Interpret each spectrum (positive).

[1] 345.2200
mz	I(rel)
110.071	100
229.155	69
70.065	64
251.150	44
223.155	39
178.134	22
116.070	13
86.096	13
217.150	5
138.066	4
Candidate ion formulas, none certain: C20H29N2O3+ (score 0.09, explains 97%). Small ions: 116.070 C5H10NO2+, 86.096 C5H12N+, 70.065 C4H8N+. Possible markers: 70.065 (proline immonium). Eluted at 5.4 min.

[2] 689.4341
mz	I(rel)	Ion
229.155	100	C11H21N2O3+
689.435	86	precursor
223.155	59
251.150	45
110.071	32	C5H8N3+
183.149	15	C10H19N2O+
211.144	13	C11H19N2O2+
70.065	10	C4H8N+
178.134	8	C10H16N3+
138.066	5	C6H8N3O+
439.293	5
Tentatively CC(C)CC(NC(=O)C1CCCN1C(=O)C(CC(C)C)NC(=O)C1CCCN1C(=O)C(CC(C)C)NC(=O)C(N)Cc1cnc[nH]1)C(=O)O or a related isomer (C34H56N8O7, [M+H]+). Confidence 0.51. Eluted at 5.4 min.
Ranked candidates for C34H56N8O7 [M+H]+: CC(C)CC(NC(=O)C1CCCN1C(=O)C(CC(C)C)NC(=O)C1CCCN1C(=O)C(CC(C)C)NC(=O)C(N)Cc1cnc[nH]1)C(=O)O 31%; CC(C)CC(N)C(=O)NC(Cc1cnc[nH]1)C(=O)NC(CC(C)C)C(=O)N1CCCC1C(=O)NC(CC(C)C)C(=O)N1CCCC1C(=O)O 4%; other 65%

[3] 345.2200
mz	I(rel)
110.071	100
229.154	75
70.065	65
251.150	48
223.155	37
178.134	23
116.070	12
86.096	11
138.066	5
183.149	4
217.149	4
Small ions: 116.070 C5H10NO2+, 86.096 C5H12N+, 70.065 C4H8N+. Possible markers: 70.065 (proline immonium). Eluted at 5.5 min.

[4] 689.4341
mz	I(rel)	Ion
229.155	100	C11H21N2O3+
689.436	84	precursor
223.155	55
251.150	42
110.071	32	C5H8N3+
183.149	15	C10H19N2O+
211.144	11	C11H19N2O2+
70.065	9	C4H8N+
178.134	9	C10H16N3+
138.066	5	C6H8N3O+
439.292	4
Tentatively CC(C)CC(NC(=O)C1CCCN1C(=O)C(CC(C)C)NC(=O)C1CCCN1C(=O)C(CC(C)C)NC(=O)C(N)Cc1cnc[nH]1)C(=O)O or a related isomer (C34H56N8O7, [M+H]+). Confidence 0.51. Eluted at 5.5 min.
Ranked candidates for C34H56N8O7 [M+H]+: CC(C)CC(NC(=O)C1CCCN1C(=O)C(CC(C)C)NC(=O)C1CCCN1C(=O)C(CC(C)C)NC(=O)C(N)Cc1cnc[nH]1)C(=O)O 31%; CC(C)CC(N)C(=O)NC(Cc1cnc[nH]1)C(=O)NC(CC(C)C)C(=O)N1CCCC1C(=O)NC(CC(C)C)C(=O)N1CCCC1C(=O)O 4%; other 65%

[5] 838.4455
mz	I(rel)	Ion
838.446	100	precursor
337.223	64
365.219	48
230.113	42
245.129	17
594.326	17
252.135	17
183.149	16	C10H19N2O+
530.298	14
217.134	11	C13H17N2O+
836.526	9
70.065	9	C4H8N+
284.198	6
440.249	5
Likely formula C41H59N9O10 ([M+H]+, ion C41H60N9O10+). Likely class: Peptidomimetics. Confidence 0.87. Eluted at 5.5 min.
Ranked candidates for C41H59N9O10 [M+H]+: CCC(C)C(NC(=O)C1CCCN1C(=O)CNC(=O)C1CCCN1C(=O)C(Cc1ccccc1)NC(=O)C1CCCN1)C(=O)N1CCCC1C(=O)NC(CC(N)=O)C(=O)O 43%; CC(C)CC(NC(=O)C1CCCN1C(=O)CNC(=O)C1CCCN1C(=O)C(Cc1ccccc1)NC(=O)C1CCCN1)C(=O)N1CCCC1C(=O)NC(CC(N)=O)C(=O)O (in silico) 3%; other 54%

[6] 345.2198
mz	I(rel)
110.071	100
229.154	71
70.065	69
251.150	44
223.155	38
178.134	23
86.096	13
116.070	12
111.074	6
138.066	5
Small ions: 116.070 C5H10NO2+, 86.096 C5H12N+, 70.065 C4H8N+. Possible markers: 70.065 (proline immonium). Eluted at 5.5 min.

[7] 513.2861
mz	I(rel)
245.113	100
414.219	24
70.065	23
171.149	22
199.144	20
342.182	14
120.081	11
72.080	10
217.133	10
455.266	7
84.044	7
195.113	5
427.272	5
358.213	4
Small ions: 72.080 C4H10N+, 70.065 C4H8N+. Possible markers: 70.065 (proline immonium). Eluted at 5.5 min.

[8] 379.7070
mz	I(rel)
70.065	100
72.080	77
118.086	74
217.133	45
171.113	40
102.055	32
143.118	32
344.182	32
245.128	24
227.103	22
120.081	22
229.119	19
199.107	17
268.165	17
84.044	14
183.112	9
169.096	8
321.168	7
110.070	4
Small ions: 118.086 C5H12NO2+, 102.055 C4H8NO2+, 72.080 C4H10N+, 70.065 C4H8N+. Possible markers: 70.065 (proline immonium). Eluted at 5.5 min.

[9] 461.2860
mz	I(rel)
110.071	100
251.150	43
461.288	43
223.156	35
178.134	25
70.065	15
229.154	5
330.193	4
Candidate ion formulas, none certain: C22H41N2O8+ (score 0.09, explains 100%). Small ions: 70.065 C4H8N+. Possible markers: 70.065 (proline immonium). Eluted at 5.5 min.

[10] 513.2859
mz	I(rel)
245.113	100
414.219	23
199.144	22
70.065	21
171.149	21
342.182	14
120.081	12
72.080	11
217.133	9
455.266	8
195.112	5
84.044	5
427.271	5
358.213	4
Small ions: 72.080 C4H10N+, 70.065 C4H8N+. Possible markers: 70.065 (proline immonium). Eluted at 5.5 min.

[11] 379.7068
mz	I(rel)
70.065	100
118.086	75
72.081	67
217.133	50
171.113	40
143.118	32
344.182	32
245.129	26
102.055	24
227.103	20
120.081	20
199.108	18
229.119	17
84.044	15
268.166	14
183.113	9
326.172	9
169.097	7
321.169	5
Small ions: 118.086 C5H12NO2+, 102.055 C4H8NO2+, 72.081 C4H10N+, 70.065 C4H8N+. Possible markers: 70.065 (proline immonium). Eluted at 5.5 min.

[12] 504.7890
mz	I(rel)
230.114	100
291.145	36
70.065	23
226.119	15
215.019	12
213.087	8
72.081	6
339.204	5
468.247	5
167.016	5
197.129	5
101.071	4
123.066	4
Small ions: 72.081 C4H10N+, 70.065 C4H8N+. Possible markers: 70.065 (proline immonium). Eluted at 5.5 min.

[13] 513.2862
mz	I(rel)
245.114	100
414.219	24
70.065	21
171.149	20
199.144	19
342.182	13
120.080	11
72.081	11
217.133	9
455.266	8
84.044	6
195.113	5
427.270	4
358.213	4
Small ions: 72.081 C4H10N+, 70.065 C4H8N+. Possible markers: 70.065 (proline immonium). Eluted at 5.5 min.

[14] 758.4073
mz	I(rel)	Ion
758.410	100	precursor
344.182	95
227.103	54
217.134	38	C13H17N2O+
70.065	25	C4H8N+
199.108	24	C9H15N2O3+
245.128	22	C14H17N2O2+
588.303	20
345.185	18
229.118	16
268.166	11
247.129	11
491.251	7
326.172	7
171.113	7	C8H15N2O2+
218.137	5
169.097	5	C8H13N2O2+
Likely formula C37H55N7O10 ([M+H]+, ion C37H56N7O10+). Likely class: Carboxylic acids and derivatives. Confidence 0.85. Eluted at 5.6 min.
Ranked candidates for C37H55N7O10 [M+H]+: CC(NC(=O)C(N)C(C)C)C(=O)N1CCCC1C(=O)NC(Cc1ccccc1)C(=O)N1CCCC1C(=O)NC(CCC(=O)O)C(=O)NC(C(=O)O)C(C)C (in silico) 22%; other 78%

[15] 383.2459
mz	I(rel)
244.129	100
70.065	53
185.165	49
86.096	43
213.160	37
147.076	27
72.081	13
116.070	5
Small ions: 86.096 C5H12N+, 72.081 C4H10N+, 70.065 C4H8N+. Possible markers: 86.096 (leucine or isoleucine immonium), 70.065 (proline immonium). Eluted at 5.6 min.

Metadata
Source: Burkholderia cenocepacia
MS platform: impact II
This injection: strain: C5424; time: 24 h; dose: 30 uM; medium: LB; extract: C18 solid-phase extraction
Title: Burkholderia trimethoprim SCFM2vsLB
Repository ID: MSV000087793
